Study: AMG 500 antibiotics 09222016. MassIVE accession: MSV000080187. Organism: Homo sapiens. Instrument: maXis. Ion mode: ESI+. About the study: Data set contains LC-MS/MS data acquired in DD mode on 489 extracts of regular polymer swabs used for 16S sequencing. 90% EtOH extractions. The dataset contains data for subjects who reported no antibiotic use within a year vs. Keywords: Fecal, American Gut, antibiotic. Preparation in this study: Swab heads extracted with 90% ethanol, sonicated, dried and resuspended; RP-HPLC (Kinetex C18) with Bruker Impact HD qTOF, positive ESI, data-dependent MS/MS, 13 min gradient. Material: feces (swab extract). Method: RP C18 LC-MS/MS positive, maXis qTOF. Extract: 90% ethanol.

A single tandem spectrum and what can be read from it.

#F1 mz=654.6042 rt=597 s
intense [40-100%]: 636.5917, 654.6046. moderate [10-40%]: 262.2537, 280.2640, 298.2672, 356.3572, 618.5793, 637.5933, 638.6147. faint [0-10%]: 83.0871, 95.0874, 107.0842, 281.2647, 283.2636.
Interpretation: Ion C40H80NO5+, likely [M+H]+ of C40H79NO5; structure open. Confidence 0.84.
Annotated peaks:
m/z 262.2537 C18H32N+
m/z 280.2640 C18H34NO+
m/z 283.2636 C18H35O2+
m/z 636.5917 C40H78NO4+ (loss of H2O)
m/z 654.6046 C40H80NO5+ precursor
